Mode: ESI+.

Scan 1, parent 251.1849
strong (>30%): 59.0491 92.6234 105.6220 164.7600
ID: The ion is C12H27O5+. This scan alone may not settle the call. Much of the strong signal is not assigned to this ion. Observed at 4.0 min. CE 50.

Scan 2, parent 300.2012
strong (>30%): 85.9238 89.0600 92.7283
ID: The ion is C12H30NO7+. This scan alone may not settle the call. Much of the strong signal is not assigned to this ion. Observed at 4.0 min. CE 50.

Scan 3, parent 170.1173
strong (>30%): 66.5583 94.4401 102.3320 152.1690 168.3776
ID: The ion is C9H16NO2+. This scan alone may not settle the call. Much of the strong signal is not assigned to this ion. Observed at 4.0 min. CE 50.

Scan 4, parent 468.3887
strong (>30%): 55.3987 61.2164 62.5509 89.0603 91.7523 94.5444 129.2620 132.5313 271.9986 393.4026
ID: Best ion formula, uncertain: C24H54NO7+. This scan alone may not settle the call. Much of the strong signal is not assigned to this ion. Observed at 4.0 min. CE 50.

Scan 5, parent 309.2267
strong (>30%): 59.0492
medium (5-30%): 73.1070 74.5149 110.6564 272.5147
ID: The ion is C15H33O6+. This scan alone may not settle the call. Observed at 4.0 min. CE 50.
Structure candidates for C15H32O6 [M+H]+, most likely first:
  34% PPG (5), CC(O)COC(C)COC(C)COC(C)COC(C)CO
  66% other
Peak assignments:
  m/z 59.0492 C3H7O+

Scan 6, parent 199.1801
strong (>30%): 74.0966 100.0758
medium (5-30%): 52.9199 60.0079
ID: C11H23N2O+; most likely C11H22N2O as [M+H]+. No structure assigned. Observed at 4.0 min. CE 50.
Structure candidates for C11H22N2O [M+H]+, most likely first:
  37% 3-cyclohexyl-1,1-diethylurea, CCN(CC)C(=O)NC1CCCCC1
  63% other
Peak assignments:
  m/z 74.0966 C4H12N+
  m/z 100.0758 C5H10NO+ (loss of C6H13N)

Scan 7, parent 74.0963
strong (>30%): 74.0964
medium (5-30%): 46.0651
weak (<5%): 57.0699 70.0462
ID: The ion is C4H12N+. May be an in-source fragment. Observed at 3.9 min. CE 50.
Peak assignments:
  m/z 46.0651 C2H8N+ (loss of C2H4)
  m/z 57.0699 C4H9+ (loss of NH3)
  m/z 74.0964 C4H12N+ (precursor)

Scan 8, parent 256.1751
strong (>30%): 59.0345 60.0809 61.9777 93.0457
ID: Best ion formula, uncertain: C10H26NO6+. This scan alone may not settle the call. Much of the strong signal is not assigned to this ion. Observed at 3.9 min. CE 50.

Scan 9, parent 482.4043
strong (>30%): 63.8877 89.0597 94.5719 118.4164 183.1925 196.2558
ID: Best ion formula, uncertain: C25H56NO7+. This scan alone may not settle the call. Much of the strong signal is not assigned to this ion. Observed at 4.0 min. CE 50.

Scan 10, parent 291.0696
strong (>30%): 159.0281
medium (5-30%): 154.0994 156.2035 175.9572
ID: C10H12N4NaO5+; most likely C10H12N4O5 as [M+Na]+. No structure assigned. Another ion of the same compound would help confirm this. Observed at 4.0 min. CE 50.
Peak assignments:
  m/z 159.0281 C5H4N4NaO+

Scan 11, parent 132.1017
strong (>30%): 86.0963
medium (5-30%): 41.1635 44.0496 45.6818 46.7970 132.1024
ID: C6H14NO2+; most likely C6H13NO2 as [M+H]+. No structure assigned. Observed at 4.0 min. CE 50.
Structure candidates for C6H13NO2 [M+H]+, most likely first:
  38% Leucine, CC(C)CC(N)C(=O)O
  62% other
Peak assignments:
  m/z 44.0496 C2H6N+ (loss of C4H8O2)
  m/z 86.0963 C5H12N+ (loss of CH2O2)
  m/z 132.1024 C6H14NO2+ (precursor)

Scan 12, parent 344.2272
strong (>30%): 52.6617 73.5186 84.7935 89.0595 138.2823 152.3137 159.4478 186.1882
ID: Best ion formula, uncertain: C14H34NO8+. This scan alone may not settle the call. Much of the strong signal is not assigned to this ion. Observed at 4.0 min. CE 50.

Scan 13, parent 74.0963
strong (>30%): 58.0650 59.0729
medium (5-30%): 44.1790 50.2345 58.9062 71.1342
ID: The ion is C4H12N+. May be an in-source fragment. Observed at 4.0 min. CE 50.
Peak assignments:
  m/z 58.0650 C3H8N+ (loss of CH4)

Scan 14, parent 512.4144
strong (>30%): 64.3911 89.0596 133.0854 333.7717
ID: C26H58NO8+; most likely C26H54O8 as [M+NH4]+. No structure assigned. Observed at 3.9 min. CE 50.
Structure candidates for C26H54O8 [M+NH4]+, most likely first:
  28% Dodecylheptaglycol, CCCCCCCCCCCCOCCOCCOCCOCCOCCOCCOCCO
  4% CCCCCCOCCOCCOCCOCCOCCOCCOCCOCCCCCC
  68% other
Peak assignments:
  m/z 89.0596 C4H9O2+
  m/z 133.0854 C6H13O3+

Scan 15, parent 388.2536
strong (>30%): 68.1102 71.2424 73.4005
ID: Best ion formula, uncertain: C16H38NO9+. This scan alone may not settle the call. Much of the strong signal is not assigned to this ion. Observed at 4.0 min. CE 50.

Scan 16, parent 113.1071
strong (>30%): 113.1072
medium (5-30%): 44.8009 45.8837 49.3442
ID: The ion is C6H13N2+. This scan alone may not settle the call. Observed at 4.0 min. CE 50.

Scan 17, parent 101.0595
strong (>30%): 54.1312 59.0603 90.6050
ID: The ion is C5H9O2+. This scan alone may not settle the call. Much of the strong signal is not assigned to this ion. Observed at 4.0 min. CE 50.

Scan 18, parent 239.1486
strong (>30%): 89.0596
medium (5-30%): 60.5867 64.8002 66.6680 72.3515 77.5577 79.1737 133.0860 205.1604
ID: [M+H]+ of C10H22O6; best candidate, uncertain: pentaethylene glycol, OCCOCCOCCOCCOCCO. Observed at 4.0 min. CE 50.
Structure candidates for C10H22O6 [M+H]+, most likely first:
  52% pentaethylene glycol, OCCOCCOCCOCCOCCO
  48% other
Peak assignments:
  m/z 89.0596 C4H9O2+
  m/z 133.0860 C6H13O3+

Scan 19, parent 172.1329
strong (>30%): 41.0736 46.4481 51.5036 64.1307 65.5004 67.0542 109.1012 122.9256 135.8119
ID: The ion is C9H18NO2+. Much of the strong signal is not assigned to this ion. Observed at 4.0 min. CE 50.

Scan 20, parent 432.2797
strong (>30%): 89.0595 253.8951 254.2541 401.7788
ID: Best ion formula, uncertain: C18H42NO10+. This scan alone may not settle the call. Observed at 3.9 min. CE 50.

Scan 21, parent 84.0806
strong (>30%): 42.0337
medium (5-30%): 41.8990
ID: The ion is C5H10N+. This scan alone may not settle the call. Observed at 4.0 min. CE 50.
Peak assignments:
  m/z 42.0337 C2H4N+ (loss of C3H6)

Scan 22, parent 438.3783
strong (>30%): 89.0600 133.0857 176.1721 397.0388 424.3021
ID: C23H52NO6+; most likely C23H48O6 as [M+NH4]+. No structure assigned. Class: Organooxygen compounds. This scan alone may not settle the call. Observed at 4.0 min. CE 50.
Structure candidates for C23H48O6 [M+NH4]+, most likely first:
  10% 2-[2-[2-[2-(2-tridecoxyethoxy)ethoxy]ethoxy]ethoxy]ethanol, CCCCCCCCCCCCCOCCOCCOCCOCCOCCO
  6% CCCCCCCCCCCC(C)OCCOCCOCCOCCOCCO (in silico)
  3% CCCCCCCC(CCCCC)OCCOCCOCCOCCOCCO
  81% other

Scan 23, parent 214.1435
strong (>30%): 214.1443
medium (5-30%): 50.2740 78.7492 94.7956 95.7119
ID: Best ion formula, uncertain: C11H20NO3+. This scan alone may not settle the call. Observed at 4.0 min. CE 50.

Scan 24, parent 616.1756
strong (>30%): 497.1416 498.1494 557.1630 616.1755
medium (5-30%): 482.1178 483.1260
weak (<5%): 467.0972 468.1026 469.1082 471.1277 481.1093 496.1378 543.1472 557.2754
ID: Tentative formulas, best first: C28H30N3O13+, score 0.31. Observed at 4.0 min. CE 50.

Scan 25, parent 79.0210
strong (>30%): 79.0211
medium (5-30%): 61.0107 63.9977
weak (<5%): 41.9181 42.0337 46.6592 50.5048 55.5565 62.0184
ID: Likely Dimethyl sulfoxide, C[S+](C)[O-] (C2H6OS, [M+H]+). Observed at 4.0 min. CE 50.
Structure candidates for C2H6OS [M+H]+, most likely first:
  90% Dimethyl sulfoxide, C[S+](C)[O-]
  10% other
Peak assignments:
  m/z 61.0107 C2H5S+ (loss of H2O)
  m/z 79.0211 C2H7OS+ (precursor)

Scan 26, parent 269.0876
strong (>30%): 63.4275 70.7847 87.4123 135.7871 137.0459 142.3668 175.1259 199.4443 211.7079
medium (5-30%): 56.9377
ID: Best ion formula, uncertain: C10H13N4O5+. Much of the strong signal is not assigned to this ion. Observed at 3.9 min. CE 50.

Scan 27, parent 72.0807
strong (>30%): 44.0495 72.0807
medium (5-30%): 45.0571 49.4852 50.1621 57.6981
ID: The ion is C4H10N+. This scan alone may not settle the call. Observed at 4.0 min. CE 50.

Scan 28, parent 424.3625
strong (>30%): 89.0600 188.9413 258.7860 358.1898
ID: Best ion formula, uncertain: C22H50NO6+. This scan alone may not settle the call. Much of the strong signal is not assigned to this ion. Observed at 4.0 min. CE 50.

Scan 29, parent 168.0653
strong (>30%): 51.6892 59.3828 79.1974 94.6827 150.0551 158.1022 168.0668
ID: The ion is C8H10NO3+. This scan alone may not settle the call. Much of the strong signal is not assigned to this ion. The spectrum may be mixed. Observed at 4.0 min. CE 50.

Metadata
Organism: Homo sapiens (uninfected)
MS platform: Thermo Orbitrap Exploris 240
Dose: 41 µM
Time: 12 h
Health: uninfected
Material: red blood cells
This injection: chromatography: HILIC; Atlantis Premier BEH Z-HILIC (100 x 2.1mm, 1.7um)
Study: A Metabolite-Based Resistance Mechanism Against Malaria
